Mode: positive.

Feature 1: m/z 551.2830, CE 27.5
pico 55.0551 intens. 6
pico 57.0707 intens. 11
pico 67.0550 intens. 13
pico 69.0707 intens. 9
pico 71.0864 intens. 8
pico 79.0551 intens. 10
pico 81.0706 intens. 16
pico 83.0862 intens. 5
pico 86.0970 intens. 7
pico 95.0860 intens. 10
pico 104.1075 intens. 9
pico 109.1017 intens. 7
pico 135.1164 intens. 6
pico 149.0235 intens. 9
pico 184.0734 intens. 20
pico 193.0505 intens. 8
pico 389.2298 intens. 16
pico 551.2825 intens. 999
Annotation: Precursor loses C6H10O5 to 389.2298. Small ions: 109.1017 C8H13+, 104.1075 C5H14NO+, 95.0860 C7H11+, 86.0970 C5H12N+, 83.0862 C6H11+, 81.0706 C6H9+. Often a marker: 104.1075 (choline); isomers are possible.

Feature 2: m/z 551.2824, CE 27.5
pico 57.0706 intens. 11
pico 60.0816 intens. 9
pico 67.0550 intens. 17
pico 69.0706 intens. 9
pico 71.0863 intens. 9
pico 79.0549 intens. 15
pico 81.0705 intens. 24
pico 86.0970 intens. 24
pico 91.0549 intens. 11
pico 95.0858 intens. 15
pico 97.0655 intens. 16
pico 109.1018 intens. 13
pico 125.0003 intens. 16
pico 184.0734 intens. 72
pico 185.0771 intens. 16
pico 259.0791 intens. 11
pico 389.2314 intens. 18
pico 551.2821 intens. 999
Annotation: Precursor loses C6H10O5 to 389.2314. Small ions: 109.1018 C8H13+, 97.0655 C6H9O+, 95.0858 C7H11+, 91.0549 C7H7+, 86.0970 C5H12N+, 81.0705 C6H9+, 79.0549 C6H7+, 69.0706 C5H9+, 57.0706 C4H9+. Often a marker: 91.0549 (benzyl or tropylium); isomers are possible.

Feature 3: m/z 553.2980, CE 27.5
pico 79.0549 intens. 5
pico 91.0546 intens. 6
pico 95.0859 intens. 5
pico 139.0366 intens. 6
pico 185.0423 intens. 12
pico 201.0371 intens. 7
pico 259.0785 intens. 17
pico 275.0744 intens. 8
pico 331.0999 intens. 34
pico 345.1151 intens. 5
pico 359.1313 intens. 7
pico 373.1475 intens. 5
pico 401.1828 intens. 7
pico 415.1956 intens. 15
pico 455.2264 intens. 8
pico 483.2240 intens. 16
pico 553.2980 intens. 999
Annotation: Tentatively the lipid MGMG 18:3;O (C27H46O10, [M+Na]+). (p = 0.58).
Peaks: m/z 553.2980 C27H46NaO10+ (precursor) | m/z 455.2264 C21H36NaO9+ loss of C6H10O | m/z 415.1956 C18H32NaO9+ loss of C9H14O | m/z 401.1828 C19H29O9+ loss of C8H17NaO | m/z 373.1475 C15H26NaO9+ loss of C12H20O | m/z 359.1313 C14H24NaO9+ loss of C13H22O | m/z 331.0999 C12H20NaO9+ | m/z 275.0744 C9H16NaO8+ | m/z 201.0371 C6H10NaO6+ | m/z 185.0423 C6H10NaO5+ | m/z 139.0366 C5H8NaO3+ | m/z 95.0859 C7H11+ | m/z 91.0546 C7H7+ | m/z 79.0549 C6H7+

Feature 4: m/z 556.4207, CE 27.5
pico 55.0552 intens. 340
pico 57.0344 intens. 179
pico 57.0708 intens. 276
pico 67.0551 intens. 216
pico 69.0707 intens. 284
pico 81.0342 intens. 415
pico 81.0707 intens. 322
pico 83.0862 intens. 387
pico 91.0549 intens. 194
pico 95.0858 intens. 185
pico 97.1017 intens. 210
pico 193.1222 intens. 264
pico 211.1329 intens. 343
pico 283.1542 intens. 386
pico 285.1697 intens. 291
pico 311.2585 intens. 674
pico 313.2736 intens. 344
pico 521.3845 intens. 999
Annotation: Tentative composition C31H58NO7+.
Peaks: m/z 521.3845 C31H53O6+ loss of H2O + NH3 | m/z 313.2736 C19H37O3+ | m/z 311.2585 C19H35O3+ | m/z 285.1697 C15H25O5+ | m/z 283.1542 C15H23O5+ | m/z 211.1329 C12H19O3+ | m/z 193.1222 C12H17O2+ | m/z 97.1017 C7H13+ | m/z 95.0858 C7H11+ | m/z 91.0549 C7H7+ | m/z 83.0862 C6H11+ | m/z 81.0707 C6H9+ | m/z 81.0342 C5H5O+ | m/z 69.0707 C5H9+ | m/z 67.0551 C5H7+ | m/z 57.0708 C4H9+ | m/z 57.0344 C3H5O+ | m/z 55.0552 C4H7+

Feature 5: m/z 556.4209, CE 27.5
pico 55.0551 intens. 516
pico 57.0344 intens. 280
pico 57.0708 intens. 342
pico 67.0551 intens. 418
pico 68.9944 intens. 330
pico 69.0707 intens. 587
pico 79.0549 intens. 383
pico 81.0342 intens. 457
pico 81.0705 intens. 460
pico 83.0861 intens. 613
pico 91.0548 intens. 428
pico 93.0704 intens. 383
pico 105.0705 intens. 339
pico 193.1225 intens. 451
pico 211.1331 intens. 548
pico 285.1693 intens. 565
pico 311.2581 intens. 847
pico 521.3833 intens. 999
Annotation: Tentative composition C31H58NO7+.
Peaks: m/z 521.3833 C31H53O6+ loss of H2O + NH3 | m/z 311.2581 C19H35O3+ | m/z 211.1331 C12H19O3+ | m/z 193.1225 C12H17O2+ | m/z 105.0705 C8H9+ | m/z 93.0704 C7H9+ | m/z 91.0548 C7H7+ | m/z 83.0861 C6H11+ | m/z 81.0705 C6H9+ | m/z 81.0342 C5H5O+ | m/z 79.0549 C6H7+ | m/z 69.0707 C5H9+ | m/z 67.0551 C5H7+ | m/z 57.0708 C4H9+ | m/z 57.0344 C3H5O+ | m/z 55.0551 C4H7+

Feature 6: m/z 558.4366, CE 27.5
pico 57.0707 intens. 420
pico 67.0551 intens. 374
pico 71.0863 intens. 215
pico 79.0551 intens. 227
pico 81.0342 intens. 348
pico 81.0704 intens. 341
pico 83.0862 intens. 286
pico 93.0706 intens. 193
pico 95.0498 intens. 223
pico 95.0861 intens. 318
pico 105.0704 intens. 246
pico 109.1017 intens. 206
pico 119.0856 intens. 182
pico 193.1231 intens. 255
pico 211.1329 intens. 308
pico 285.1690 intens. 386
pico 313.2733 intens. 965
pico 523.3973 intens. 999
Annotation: The ion is C31H60NO7+. (p = 0.98).
Peaks: m/z 211.1329 C12H19O3+ | m/z 193.1231 C12H17O2+ | m/z 119.0856 C9H11+ | m/z 109.1017 C8H13+ | m/z 105.0704 C8H9+ | m/z 95.0861 C7H11+ | m/z 95.0498 C6H7O+ | m/z 93.0706 C7H9+ | m/z 83.0862 C6H11+ | m/z 81.0704 C6H9+ | m/z 81.0342 C5H5O+ | m/z 79.0551 C6H7+ | m/z 71.0863 C5H11+ | m/z 67.0551 C5H7+ | m/z 57.0707 C4H9+

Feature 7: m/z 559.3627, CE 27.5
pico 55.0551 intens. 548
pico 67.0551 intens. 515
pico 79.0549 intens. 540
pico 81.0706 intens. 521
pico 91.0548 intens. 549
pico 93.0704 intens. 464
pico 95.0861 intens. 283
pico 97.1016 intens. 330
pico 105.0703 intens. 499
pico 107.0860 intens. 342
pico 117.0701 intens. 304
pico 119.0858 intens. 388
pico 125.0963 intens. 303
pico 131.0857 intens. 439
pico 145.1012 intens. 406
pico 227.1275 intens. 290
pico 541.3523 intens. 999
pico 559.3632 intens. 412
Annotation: Tentative composition C33H51O7+. (p = 0.81).
Peaks: m/z 559.3632 C33H51O7+ (precursor) | m/z 541.3523 C33H49O6+ loss of H2O | m/z 227.1275 C12H19O4+ | m/z 145.1012 C11H13+ | m/z 131.0857 C10H11+ | m/z 125.0963 C8H13O+ | m/z 119.0858 C9H11+ | m/z 117.0701 C9H9+ | m/z 107.0860 C8H11+ | m/z 105.0703 C8H9+ | m/z 97.1016 C7H13+ | m/z 95.0861 C7H11+ | m/z 93.0704 C7H9+ | m/z 91.0548 C7H7+ | m/z 81.0706 C6H9+ | m/z 79.0549 C6H7+ | m/z 67.0551 C5H7+ | m/z 55.0551 C4H7+

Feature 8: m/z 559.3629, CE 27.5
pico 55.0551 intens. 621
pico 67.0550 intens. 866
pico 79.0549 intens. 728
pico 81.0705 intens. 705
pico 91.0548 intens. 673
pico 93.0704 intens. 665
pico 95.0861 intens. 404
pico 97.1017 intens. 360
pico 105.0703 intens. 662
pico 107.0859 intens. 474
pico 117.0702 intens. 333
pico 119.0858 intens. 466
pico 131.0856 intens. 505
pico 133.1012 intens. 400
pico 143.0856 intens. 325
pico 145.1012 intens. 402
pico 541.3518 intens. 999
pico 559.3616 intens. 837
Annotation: The ion is C33H51O7+. (p = 0.95).
Peaks: m/z 559.3616 C33H51O7+ (precursor) | m/z 145.1012 C11H13+ | m/z 143.0856 C11H11+ | m/z 133.1012 C10H13+ | m/z 131.0856 C10H11+ | m/z 119.0858 C9H11+ | m/z 117.0702 C9H9+ | m/z 107.0859 C8H11+ | m/z 105.0703 C8H9+ | m/z 97.1017 C7H13+ | m/z 95.0861 C7H11+ | m/z 93.0704 C7H9+ | m/z 91.0548 C7H7+ | m/z 81.0705 C6H9+ | m/z 79.0549 C6H7+ | m/z 67.0550 C5H7+ | m/z 55.0551 C4H7+

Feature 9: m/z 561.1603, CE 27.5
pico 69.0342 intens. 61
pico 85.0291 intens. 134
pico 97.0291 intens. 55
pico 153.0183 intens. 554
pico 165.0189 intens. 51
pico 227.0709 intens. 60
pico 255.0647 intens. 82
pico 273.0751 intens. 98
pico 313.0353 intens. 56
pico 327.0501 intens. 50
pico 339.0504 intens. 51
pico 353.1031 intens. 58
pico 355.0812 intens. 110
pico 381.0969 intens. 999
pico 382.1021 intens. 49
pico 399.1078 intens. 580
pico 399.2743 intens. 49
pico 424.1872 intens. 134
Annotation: Ion C27H29O13+, likely [M+H]+ of C27H28O13; structure open. (p = 0.84).
Peaks: m/z 399.1078 C21H19O8+ loss of C6H10O5 | m/z 381.0969 C21H17O7+ loss of C6H12O6 | m/z 355.0812 C19H15O7+ | m/z 353.1031 C20H17O6+ | m/z 339.0504 C18H11O7+ | m/z 327.0501 C17H11O7+ | m/z 313.0353 C16H9O7+ | m/z 227.0709 C14H11O3+ | m/z 165.0189 C8H5O4+ | m/z 153.0183 C7H5O4+ | m/z 97.0291 C5H5O2+ | m/z 85.0291 C4H5O2+ | m/z 69.0342 C4H5O+

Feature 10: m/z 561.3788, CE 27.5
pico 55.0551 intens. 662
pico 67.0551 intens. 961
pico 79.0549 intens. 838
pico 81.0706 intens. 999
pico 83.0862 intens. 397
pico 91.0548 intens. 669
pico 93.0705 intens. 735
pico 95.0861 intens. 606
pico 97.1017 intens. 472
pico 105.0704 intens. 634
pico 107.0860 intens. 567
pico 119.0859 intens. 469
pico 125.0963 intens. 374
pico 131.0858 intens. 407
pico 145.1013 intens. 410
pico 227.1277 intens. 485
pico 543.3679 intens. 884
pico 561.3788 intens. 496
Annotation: Ion C33H53O7+, likely [M+H]+ of C33H52O7; structure open. (p = 0.74).
Peaks: m/z 561.3788 C33H53O7+ (precursor) | m/z 543.3679 C33H51O6+ loss of H2O | m/z 227.1277 C12H19O4+ | m/z 145.1013 C11H13+ | m/z 131.0858 C10H11+ | m/z 125.0963 C8H13O+ | m/z 119.0859 C9H11+ | m/z 107.0860 C8H11+ | m/z 105.0704 C8H9+ | m/z 97.1017 C7H13+ | m/z 95.0861 C7H11+ | m/z 93.0705 C7H9+ | m/z 91.0548 C7H7+ | m/z 83.0862 C6H11+ | m/z 81.0706 C6H9+ | m/z 79.0549 C6H7+ | m/z 67.0551 C5H7+ | m/z 55.0551 C4H7+

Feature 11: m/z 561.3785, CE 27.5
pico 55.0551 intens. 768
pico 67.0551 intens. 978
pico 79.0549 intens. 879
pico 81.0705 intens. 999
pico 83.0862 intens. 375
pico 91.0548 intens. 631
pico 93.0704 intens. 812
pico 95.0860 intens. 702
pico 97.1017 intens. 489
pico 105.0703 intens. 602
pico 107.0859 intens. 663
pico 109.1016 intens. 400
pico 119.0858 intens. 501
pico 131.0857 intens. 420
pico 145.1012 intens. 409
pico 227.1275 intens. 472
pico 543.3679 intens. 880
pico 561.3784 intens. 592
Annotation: Ion C33H53O7+, likely [M+H]+ of C33H52O7; structure open. (p = 0.74).
Peaks: m/z 561.3784 C33H53O7+ (precursor) | m/z 543.3679 C33H51O6+ loss of H2O | m/z 227.1275 C12H19O4+ | m/z 145.1012 C11H13+ | m/z 131.0857 C10H11+ | m/z 119.0858 C9H11+ | m/z 109.1016 C8H13+ | m/z 107.0859 C8H11+ | m/z 105.0703 C8H9+ | m/z 97.1017 C7H13+ | m/z 95.0860 C7H11+ | m/z 93.0704 C7H9+ | m/z 91.0548 C7H7+ | m/z 83.0862 C6H11+ | m/z 81.0705 C6H9+ | m/z 79.0549 C6H7+ | m/z 67.0551 C5H7+ | m/z 55.0551 C4H7+

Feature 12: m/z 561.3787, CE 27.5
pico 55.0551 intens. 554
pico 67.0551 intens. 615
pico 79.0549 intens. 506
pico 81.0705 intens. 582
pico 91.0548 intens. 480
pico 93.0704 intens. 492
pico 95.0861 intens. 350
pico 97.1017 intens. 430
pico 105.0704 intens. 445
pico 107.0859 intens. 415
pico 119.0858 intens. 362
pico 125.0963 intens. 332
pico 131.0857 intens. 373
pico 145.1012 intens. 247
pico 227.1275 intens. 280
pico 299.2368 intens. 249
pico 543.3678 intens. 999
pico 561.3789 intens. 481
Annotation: Ion C33H53O7+, likely [M+H]+ of C33H52O7; structure open. (p = 0.75).
Peaks: m/z 561.3789 C33H53O7+ (precursor) | m/z 543.3678 C33H51O6+ loss of H2O | m/z 299.2368 C21H31O+ | m/z 227.1275 C12H19O4+ | m/z 145.1012 C11H13+ | m/z 131.0857 C10H11+ | m/z 125.0963 C8H13O+ | m/z 119.0858 C9H11+ | m/z 107.0859 C8H11+ | m/z 105.0704 C8H9+ | m/z 97.1017 C7H13+ | m/z 95.0861 C7H11+ | m/z 93.0704 C7H9+ | m/z 91.0548 C7H7+ | m/z 81.0705 C6H9+ | m/z 79.0549 C6H7+ | m/z 67.0551 C5H7+ | m/z 55.0551 C4H7+

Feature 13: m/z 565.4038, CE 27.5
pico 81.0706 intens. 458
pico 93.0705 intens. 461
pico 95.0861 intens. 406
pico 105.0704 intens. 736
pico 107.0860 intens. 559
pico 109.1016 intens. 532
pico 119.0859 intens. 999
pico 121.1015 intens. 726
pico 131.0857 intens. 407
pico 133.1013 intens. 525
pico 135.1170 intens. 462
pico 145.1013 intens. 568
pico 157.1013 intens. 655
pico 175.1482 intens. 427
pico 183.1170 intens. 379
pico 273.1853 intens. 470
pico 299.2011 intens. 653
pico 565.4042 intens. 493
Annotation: Tentatively CC(C#CC1=C(C)CC(O)CC1(C)C)=CC=CC(C)=CC=CC=C(C)C=CC=C(C)C#CC1C(C)=CC(O)CC1(C)C or a related isomer (C40H52O2, [M+H]+). (p = 0.51).
Peaks: m/z 565.4042 C40H53O2+ (precursor) | m/z 299.2011 C20H27O2+ | m/z 273.1853 C18H25O2+ | m/z 183.1170 C14H15+ | m/z 175.1482 C13H19+ | m/z 157.1013 C12H13+ | m/z 145.1013 C11H13+ | m/z 135.1170 C10H15+ | m/z 133.1013 C10H13+ | m/z 131.0857 C10H11+ | m/z 121.1015 C9H13+ | m/z 119.0859 C9H11+ | m/z 109.1016 C8H13+ | m/z 107.0860 C8H11+ | m/z 105.0704 C8H9+ | m/z 95.0861 C7H11+ | m/z 93.0705 C7H9+ | m/z 81.0706 C6H9+
Possible structures (probability): violaxanthin, CC(C=CC=C(C)C=CC12OC1(C)CC(O)CC2(C)C)=CC=CC=C(C)C=CC=C(C)C=CC12OC1(C)CC(O)CC2(C)C as [M+H-2H2O]+, p=5% | CC(C#CC1=C(C)CC(O)CC1(C)C)=CC=CC(C)=CC=CC=C(C)C=CC=C(C)C#CC1C(C)=CC(O)CC1(C)C as [M+H]+, p=5% | other, p=90%

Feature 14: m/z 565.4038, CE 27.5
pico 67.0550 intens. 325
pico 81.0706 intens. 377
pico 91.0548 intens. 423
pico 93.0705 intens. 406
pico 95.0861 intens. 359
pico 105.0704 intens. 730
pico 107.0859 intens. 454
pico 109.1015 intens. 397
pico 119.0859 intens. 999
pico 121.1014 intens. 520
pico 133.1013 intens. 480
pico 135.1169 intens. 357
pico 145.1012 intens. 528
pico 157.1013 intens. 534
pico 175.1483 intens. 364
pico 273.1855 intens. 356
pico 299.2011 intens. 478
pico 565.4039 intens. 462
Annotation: Tentatively CC(C#CC1=C(C)CC(O)CC1(C)C)=CC=CC(C)=CC=CC=C(C)C=CC=C(C)C#CC1C(C)=CC(O)CC1(C)C or a related isomer (C40H52O2, [M+H]+). Likely class: Prenol lipids. (p = 0.51).
Peaks: m/z 565.4039 C40H53O2+ (precursor) | m/z 299.2011 C20H27O2+ | m/z 273.1855 C18H25O2+ | m/z 175.1483 C13H19+ | m/z 157.1013 C12H13+ | m/z 145.1012 C11H13+ | m/z 135.1169 C10H15+ | m/z 133.1013 C10H13+ | m/z 121.1014 C9H13+ | m/z 119.0859 C9H11+ | m/z 109.1015 C8H13+ | m/z 107.0859 C8H11+ | m/z 105.0704 C8H9+ | m/z 95.0861 C7H11+ | m/z 93.0705 C7H9+ | m/z 91.0548 C7H7+ | m/z 81.0706 C6H9+ | m/z 67.0550 C5H7+
Possible structures (probability): violaxanthin, CC(C=CC=C(C)C=CC12OC1(C)CC(O)CC2(C)C)=CC=CC=C(C)C=CC=C(C)C=CC12OC1(C)CC(O)CC2(C)C as [M+H-2H2O]+, p=5% | CC(C#CC1=C(C)CC(O)CC1(C)C)=CC=CC(C)=CC=CC=C(C)C=CC=C(C)C#CC1C(C)=CC(O)CC1(C)C as [M+H]+, p=5% | other, p=90%

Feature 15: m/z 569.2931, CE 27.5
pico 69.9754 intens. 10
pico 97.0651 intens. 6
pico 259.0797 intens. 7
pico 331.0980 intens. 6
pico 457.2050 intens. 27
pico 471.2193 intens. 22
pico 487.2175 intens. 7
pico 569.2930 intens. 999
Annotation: Tentative composition C27H46NaO11+.

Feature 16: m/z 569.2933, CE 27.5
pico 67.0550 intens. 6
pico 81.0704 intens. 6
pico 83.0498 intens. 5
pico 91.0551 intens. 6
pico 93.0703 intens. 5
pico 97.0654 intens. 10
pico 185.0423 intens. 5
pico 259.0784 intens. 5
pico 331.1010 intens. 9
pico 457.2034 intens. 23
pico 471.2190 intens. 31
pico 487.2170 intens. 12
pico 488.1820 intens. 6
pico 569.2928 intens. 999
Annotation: Tentative composition C27H46NaO11+.

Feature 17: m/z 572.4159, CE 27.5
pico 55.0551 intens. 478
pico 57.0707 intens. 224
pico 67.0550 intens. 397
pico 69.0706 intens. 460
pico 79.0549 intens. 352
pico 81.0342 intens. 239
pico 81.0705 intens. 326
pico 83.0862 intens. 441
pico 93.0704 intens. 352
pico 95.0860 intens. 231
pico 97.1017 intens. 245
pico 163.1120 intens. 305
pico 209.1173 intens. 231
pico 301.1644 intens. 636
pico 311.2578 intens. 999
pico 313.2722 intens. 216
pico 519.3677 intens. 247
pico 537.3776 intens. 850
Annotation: The ion is C31H58NO8+. (p = 1.00).
Peaks: m/z 519.3677 C31H51O6+ loss of 2 H2O + NH3 | m/z 301.1644 C15H25O6+ | m/z 209.1173 C12H17O3+ | m/z 163.1120 C11H15O+ | m/z 97.1017 C7H13+ | m/z 95.0860 C7H11+ | m/z 93.0704 C7H9+ | m/z 83.0862 C6H11+ | m/z 81.0705 C6H9+ | m/z 81.0342 C5H5O+ | m/z 79.0549 C6H7+ | m/z 69.0706 C5H9+ | m/z 67.0550 C5H7+ | m/z 57.0707 C4H9+ | m/z 55.0551 C4H7+

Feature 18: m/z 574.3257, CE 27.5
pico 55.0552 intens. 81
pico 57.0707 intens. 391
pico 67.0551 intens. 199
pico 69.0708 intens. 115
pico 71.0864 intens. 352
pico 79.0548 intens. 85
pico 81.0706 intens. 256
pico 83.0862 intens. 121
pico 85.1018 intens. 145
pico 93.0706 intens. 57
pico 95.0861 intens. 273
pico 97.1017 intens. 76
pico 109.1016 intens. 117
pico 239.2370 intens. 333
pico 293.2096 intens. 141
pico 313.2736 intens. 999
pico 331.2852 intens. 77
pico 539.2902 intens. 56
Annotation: Tentatively the lipid SQMG 16:0 (C25H48O11S, [M+NH4]+). (p = 0.67).
Peaks: m/z 539.2902 C25H47O10S+ loss of H2O + NH3 | m/z 331.2852 C19H39O4+ | m/z 313.2736 C19H37O3+ | m/z 239.2370 C16H31O+ | m/z 109.1016 C8H13+ | m/z 97.1017 C7H13+ | m/z 95.0861 C7H11+ | m/z 93.0706 C7H9+ | m/z 85.1018 C6H13+ | m/z 83.0862 C6H11+ | m/z 81.0706 C6H9+ | m/z 79.0548 C6H7+ | m/z 71.0864 C5H11+ | m/z 69.0708 C5H9+ | m/z 67.0551 C5H7+ | m/z 57.0707 C4H9+ | m/z 55.0552 C4H7+

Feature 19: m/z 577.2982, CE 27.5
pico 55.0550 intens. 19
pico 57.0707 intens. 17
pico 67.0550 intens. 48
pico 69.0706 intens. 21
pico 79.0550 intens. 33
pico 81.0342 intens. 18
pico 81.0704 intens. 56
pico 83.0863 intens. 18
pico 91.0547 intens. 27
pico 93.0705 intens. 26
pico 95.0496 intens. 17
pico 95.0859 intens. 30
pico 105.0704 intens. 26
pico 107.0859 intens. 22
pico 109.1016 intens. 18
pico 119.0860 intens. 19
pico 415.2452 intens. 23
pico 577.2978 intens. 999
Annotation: Precursor loses C6H10O5 to 415.2452. Small ions: 119.0860 C9H11+, 109.1016 C8H13+, 107.0859 C8H11+, 105.0704 C8H9+, 95.0859 C7H11+, 95.0496 C6H7O+, 93.0705 C7H9+, 91.0547 C7H7+, 83.0863 C6H11+, 81.0704 C6H9+, 81.0342 C5H5O+, 79.0550 C6H7+, 69.0706 C5H9+, 67.0550 C5H7+. Often a marker: 91.0547 (benzyl or tropylium); isomers are possible. Formula candidates: C29H46NaO10+, score 0.29.

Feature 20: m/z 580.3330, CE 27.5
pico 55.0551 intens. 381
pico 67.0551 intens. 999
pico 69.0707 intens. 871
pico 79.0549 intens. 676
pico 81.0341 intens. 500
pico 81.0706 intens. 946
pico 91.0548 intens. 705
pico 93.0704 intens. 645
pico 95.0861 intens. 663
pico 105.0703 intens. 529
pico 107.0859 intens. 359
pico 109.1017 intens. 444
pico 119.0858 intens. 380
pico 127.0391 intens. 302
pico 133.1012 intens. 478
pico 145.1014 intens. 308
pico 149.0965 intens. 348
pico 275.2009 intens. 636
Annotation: Small ions: 149.0965 C10H13O+, 145.1014 C11H13+, 133.1012 C10H13+, 127.0391 C6H7O3+, 119.0858 C9H11+, 109.1017 C8H13+, 107.0859 C8H11+, 105.0703 C8H9+, 95.0861 C7H11+, 93.0704 C7H9+, 91.0548 C7H7+, 81.0706 C6H9+, 81.0341 C5H5O+, 79.0549 C6H7+. Often a marker: 91.0548 (benzyl or tropylium); isomers are possible.

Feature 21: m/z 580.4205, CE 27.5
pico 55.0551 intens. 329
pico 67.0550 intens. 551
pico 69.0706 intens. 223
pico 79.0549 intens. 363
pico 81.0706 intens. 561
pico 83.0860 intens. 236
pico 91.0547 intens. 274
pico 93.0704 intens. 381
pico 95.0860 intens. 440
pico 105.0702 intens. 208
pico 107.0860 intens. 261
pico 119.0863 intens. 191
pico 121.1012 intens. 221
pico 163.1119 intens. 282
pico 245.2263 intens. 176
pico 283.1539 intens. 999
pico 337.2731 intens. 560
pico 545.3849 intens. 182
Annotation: Tentative composition C33H58NO7+.
Peaks: m/z 545.3849 C33H53O6+ loss of H2O + NH3 | m/z 283.1539 C15H23O5+ | m/z 245.2263 C18H29+ | m/z 163.1119 C11H15O+ | m/z 121.1012 C9H13+ | m/z 119.0863 C9H11+ | m/z 107.0860 C8H11+ | m/z 105.0702 C8H9+ | m/z 95.0860 C7H11+ | m/z 93.0704 C7H9+ | m/z 91.0547 C7H7+ | m/z 83.0860 C6H11+ | m/z 81.0706 C6H9+ | m/z 79.0549 C6H7+ | m/z 69.0706 C5H9+ | m/z 67.0550 C5H7+ | m/z 55.0551 C4H7+

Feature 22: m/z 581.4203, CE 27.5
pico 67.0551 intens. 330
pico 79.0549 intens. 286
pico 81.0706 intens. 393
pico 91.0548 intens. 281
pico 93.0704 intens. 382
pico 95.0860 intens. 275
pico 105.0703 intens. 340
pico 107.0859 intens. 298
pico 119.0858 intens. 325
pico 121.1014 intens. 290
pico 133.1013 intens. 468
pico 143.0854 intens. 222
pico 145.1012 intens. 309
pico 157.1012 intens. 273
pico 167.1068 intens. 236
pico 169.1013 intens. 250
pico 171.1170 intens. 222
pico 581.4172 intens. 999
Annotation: Formula candidates: C37H57O5+, score 0.80. Under C37H57O5+: assigned ions: 171.1170 C13H15+, 169.1013 C13H13+, 167.1068 C10H15O2+, 157.1012 C12H13+, 145.1012 C11H13+, 143.0854 C11H11+, 133.1013 C10H13+, 121.1014 C9H13+, 119.0858 C9H11+, 107.0859 C8H11+, 105.0703 C8H9+, 95.0860 C7H11+, 93.0704 C7H9+, 91.0548 C7H7+, 81.0706 C6H9+, 79.0549 C6H7+, 67.0551 C5H7+.

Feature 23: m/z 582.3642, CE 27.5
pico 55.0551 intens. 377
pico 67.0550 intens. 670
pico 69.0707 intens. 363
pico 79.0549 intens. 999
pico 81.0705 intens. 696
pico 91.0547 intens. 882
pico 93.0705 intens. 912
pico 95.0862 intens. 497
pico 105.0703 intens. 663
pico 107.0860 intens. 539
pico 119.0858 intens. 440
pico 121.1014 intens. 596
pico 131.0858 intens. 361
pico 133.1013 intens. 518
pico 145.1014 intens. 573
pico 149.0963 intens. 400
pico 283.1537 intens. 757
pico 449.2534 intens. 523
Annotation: Ion C31H52NO9+, likely [M+NH4]+ of C31H48O9; structure open. (p = 0.79).
Peaks: m/z 449.2534 C25H37O7+ loss of C6H15NO2 | m/z 149.0963 C10H13O+ | m/z 145.1014 C11H13+ | m/z 133.1013 C10H13+ | m/z 131.0858 C10H11+ | m/z 121.1014 C9H13+ | m/z 119.0858 C9H11+ | m/z 107.0860 C8H11+ | m/z 105.0703 C8H9+ | m/z 95.0862 C7H11+ | m/z 93.0705 C7H9+ | m/z 91.0547 C7H7+ | m/z 81.0705 C6H9+ | m/z 79.0549 C6H7+ | m/z 69.0707 C5H9+ | m/z 67.0550 C5H7+ | m/z 55.0551 C4H7+

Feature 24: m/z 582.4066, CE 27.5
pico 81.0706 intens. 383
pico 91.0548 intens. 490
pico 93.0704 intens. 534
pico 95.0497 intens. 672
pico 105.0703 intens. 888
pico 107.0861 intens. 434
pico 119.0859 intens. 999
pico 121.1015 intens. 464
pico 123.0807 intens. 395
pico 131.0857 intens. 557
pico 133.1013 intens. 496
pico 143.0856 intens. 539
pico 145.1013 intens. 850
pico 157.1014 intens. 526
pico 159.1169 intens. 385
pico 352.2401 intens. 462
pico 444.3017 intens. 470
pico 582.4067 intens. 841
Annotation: Small ions: 159.1169 C12H15+, 157.1014 C12H13+, 145.1013 C11H13+, 143.0856 C11H11+, 133.1013 C10H13+, 131.0857 C10H11+, 123.0807 C8H11O+, 121.1015 C9H13+, 119.0859 C9H11+, 107.0861 C8H11+, 105.0703 C8H9+, 95.0497 C6H7O+, 93.0704 C7H9+, 91.0548 C7H7+, 81.0706 C6H9+. Often a marker: 91.0548 (benzyl or tropylium); isomers are possible.

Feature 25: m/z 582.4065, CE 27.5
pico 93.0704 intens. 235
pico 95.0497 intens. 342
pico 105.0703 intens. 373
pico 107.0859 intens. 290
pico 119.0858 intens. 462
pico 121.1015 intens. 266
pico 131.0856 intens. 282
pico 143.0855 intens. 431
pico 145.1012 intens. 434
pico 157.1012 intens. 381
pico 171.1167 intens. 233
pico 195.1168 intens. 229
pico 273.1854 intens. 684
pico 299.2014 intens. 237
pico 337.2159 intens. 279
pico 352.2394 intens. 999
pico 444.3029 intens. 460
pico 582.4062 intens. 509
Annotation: Small ions: 157.1012 C12H13+, 145.1012 C11H13+, 143.0855 C11H11+, 131.0856 C10H11+, 121.1015 C9H13+, 119.0858 C9H11+, 107.0859 C8H11+, 105.0703 C8H9+, 95.0497 C6H7O+, 93.0704 C7H9+.

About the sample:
Study organism: Lygodium japonicum
Mass spectrometer: Q Exactive
Dataset: Reference metabolome of Lygodium japonicum, several tissues, redundant spectra removed
